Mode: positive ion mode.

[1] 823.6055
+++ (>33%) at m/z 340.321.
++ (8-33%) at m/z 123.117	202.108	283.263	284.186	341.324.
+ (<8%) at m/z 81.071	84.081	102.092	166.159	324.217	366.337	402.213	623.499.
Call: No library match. Formula: undetermined. Small ions: 102.092 C5H12NO+, 84.081 C5H10N+. It comes off at 6.7 min.

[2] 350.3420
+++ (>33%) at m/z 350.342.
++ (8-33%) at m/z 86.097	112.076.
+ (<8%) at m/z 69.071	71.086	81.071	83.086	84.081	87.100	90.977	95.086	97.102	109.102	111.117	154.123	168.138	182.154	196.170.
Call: Likely the lipid FA 18:1 amide of piperidine (C23H43NO, [M+H]+). Confidence 0.82. It comes off at 6.8 min.
Assigned peaks: 350.342 C23H44NO+ precursor; 196.170 C12H22NO+; 182.154 C11H20NO+; 168.138 C10H18NO+; 154.123 C9H16NO+; 112.076 C6H10NO+; 109.102 C8H13+; 97.102 C7H13+; 95.086 C7H11+; 86.097 C5H12N+; 84.081 C5H10N+; 83.086 C6H11+; 81.071 C6H9+; 69.071 C5H9+

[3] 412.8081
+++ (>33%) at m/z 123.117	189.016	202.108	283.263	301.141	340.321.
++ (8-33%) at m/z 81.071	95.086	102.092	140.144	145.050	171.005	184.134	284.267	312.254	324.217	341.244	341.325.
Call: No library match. Formula: undetermined. Small ions: 140.144 C9H18N+, 102.092 C5H12NO+, 95.086 C7H11+, 81.071 C6H9+. It comes off at 6.7 min.

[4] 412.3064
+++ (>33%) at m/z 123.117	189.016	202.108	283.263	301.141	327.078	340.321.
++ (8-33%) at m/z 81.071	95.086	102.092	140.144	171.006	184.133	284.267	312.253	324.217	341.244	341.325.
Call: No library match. Ranked ion formulas (unconfirmed): C23H42NO5+ (score 0.59, explains 64%). If C23H42NO5+: peaks explained: 340.321 C21H42NO2+, 324.217 C18H30NO4+, 312.253 C18H34NO3+, 283.263 C18H35O2+, 202.108 C9H16NO4+, 184.133 C10H18NO2+, 140.144 C9H18N+, 102.092 C5H12NO+, 95.086 C7H11+, 81.071 C6H9+. Precursor loses C5H7NO3 to 283.263. It comes off at 6.7 min.

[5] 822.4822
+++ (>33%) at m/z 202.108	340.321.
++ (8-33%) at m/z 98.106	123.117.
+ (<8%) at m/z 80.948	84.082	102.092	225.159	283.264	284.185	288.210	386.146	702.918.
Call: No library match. Formula: undetermined. Small ions: 84.082 C5H10N+. It comes off at 6.7 min.

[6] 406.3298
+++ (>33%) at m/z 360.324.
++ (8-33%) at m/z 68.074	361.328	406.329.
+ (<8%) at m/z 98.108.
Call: Best ion formula, uncertain: C23H45NNaO3+. This scan alone may not settle the call. Confidence 0.82. It comes off at 6.8 min.
Assigned peaks: 406.329 C23H45NNaO3+ precursor; 360.324 C22H43NNaO+ (loss of CH2O2)
Structure candidates for C23H45NO3 [M+Na]+, most likely first: Serinolamide A, CCCCCCCCCCCCCC=CCCC(=O)N(C)C(CO)COC (19%); 11-(dodecanoylamino)undecanoic acid, CCCCCCCCCCCC(=O)NCCCCCCCCCCC(=O)O (3%); not listed (78%)

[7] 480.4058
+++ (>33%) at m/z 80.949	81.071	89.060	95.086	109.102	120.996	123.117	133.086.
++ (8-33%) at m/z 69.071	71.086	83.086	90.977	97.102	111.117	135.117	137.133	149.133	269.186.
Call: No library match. Formula: undetermined. Small ions: 149.133 C11H17+, 137.133 C10H17+, 135.117 C10H15+, 111.117 C8H15+, 109.102 C8H13+, 97.102 C7H13+, 95.086 C7H11+, 89.060 C4H9O2+, 83.086 C6H11+, 81.071 C6H9+, 71.086 C5H11+, 69.071 C5H9+. It comes off at 6.7 min.

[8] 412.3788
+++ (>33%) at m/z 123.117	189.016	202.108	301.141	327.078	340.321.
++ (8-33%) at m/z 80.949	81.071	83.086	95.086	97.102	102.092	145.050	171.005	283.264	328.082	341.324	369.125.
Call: Best ion formula, uncertain: C25H50NO3+. This ion alone may not settle the call. Some main peaks are unassigned, so the spectrum may be mixed. It comes off at 6.7 min.

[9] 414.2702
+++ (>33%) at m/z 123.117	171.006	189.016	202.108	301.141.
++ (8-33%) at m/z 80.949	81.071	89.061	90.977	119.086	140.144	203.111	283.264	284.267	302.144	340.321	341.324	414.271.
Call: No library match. Formula: undetermined. Small ions: 140.144 C9H18N+, 119.086 C9H11+, 89.061 C4H9O2+, 81.071 C6H9+. It comes off at 6.7 min.

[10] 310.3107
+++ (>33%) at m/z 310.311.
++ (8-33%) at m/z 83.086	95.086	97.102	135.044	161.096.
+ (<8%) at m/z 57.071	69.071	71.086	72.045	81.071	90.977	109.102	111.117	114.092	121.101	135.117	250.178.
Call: The ion is C20H40NO+. Confidence 0.96. It comes off at 6.7 min.
Assigned peaks: 310.311 C20H40NO+ precursor; 135.117 C10H15+; 121.101 C9H13+; 114.092 C6H12NO+; 111.117 C8H15+; 109.102 C8H13+; 97.102 C7H13+; 95.086 C7H11+; 83.086 C6H11+; 81.071 C6H9+; 72.045 C3H6NO+; 71.086 C5H11+; 69.071 C5H9+; 57.071 C4H9+

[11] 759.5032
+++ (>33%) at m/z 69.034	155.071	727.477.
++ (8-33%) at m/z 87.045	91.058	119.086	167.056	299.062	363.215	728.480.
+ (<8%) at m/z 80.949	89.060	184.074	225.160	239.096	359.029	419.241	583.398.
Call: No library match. Formula: undetermined. Small ions: 119.086 C9H11+, 89.060 C4H9O2+, 87.045 C4H7O2+, 69.034 C4H5O+. It comes off at 6.7 min.

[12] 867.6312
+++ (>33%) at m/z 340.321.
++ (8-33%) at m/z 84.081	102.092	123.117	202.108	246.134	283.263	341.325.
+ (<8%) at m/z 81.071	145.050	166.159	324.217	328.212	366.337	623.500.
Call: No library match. Formula: undetermined. Small ions: 102.092 C5H12NO+, 84.081 C5H10N+, 81.071 C6H9+. It comes off at 6.7 min.

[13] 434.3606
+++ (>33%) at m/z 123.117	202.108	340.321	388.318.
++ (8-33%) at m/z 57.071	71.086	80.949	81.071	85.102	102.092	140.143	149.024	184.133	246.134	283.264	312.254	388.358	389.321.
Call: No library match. Ranked ion formulas (unconfirmed): C22H48N3O5+ (score 0.20, explains 70%). Precursor loses CH2O2 to 388.358. Small ions: 140.143 C9H18N+, 102.092 C5H12NO+, 85.102 C6H13+, 81.071 C6H9+, 71.086 C5H11+, 57.071 C4H9+. It comes off at 6.7 min.

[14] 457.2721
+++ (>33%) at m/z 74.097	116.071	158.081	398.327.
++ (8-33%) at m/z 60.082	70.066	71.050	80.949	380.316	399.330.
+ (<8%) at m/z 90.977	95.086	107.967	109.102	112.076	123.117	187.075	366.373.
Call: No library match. Formula: undetermined. Small ions: 116.071 C5H10NO2+, 112.076 C6H10NO+, 109.102 C8H13+, 95.086 C7H11+, 74.097 C4H12N+, 71.050 C4H7O+, 70.066 C4H8N+, 60.082 C3H10N+. It comes off at 6.7 min.

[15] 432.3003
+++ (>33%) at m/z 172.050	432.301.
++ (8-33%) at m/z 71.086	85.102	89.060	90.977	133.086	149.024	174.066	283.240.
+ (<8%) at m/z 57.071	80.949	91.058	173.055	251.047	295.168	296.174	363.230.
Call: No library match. Formula: undetermined. Small ions: 89.060 C4H9O2+, 85.102 C6H13+, 71.086 C5H11+, 57.071 C4H9+. It comes off at 6.8 min.

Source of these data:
Organism: Mus musculus
Instrument: Q Exactive Plus
Study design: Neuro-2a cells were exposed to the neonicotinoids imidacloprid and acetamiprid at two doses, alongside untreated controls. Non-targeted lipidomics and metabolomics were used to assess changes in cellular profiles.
Treatment: imidacloprid
Material: cells
Strain: Neuro-2a
Project: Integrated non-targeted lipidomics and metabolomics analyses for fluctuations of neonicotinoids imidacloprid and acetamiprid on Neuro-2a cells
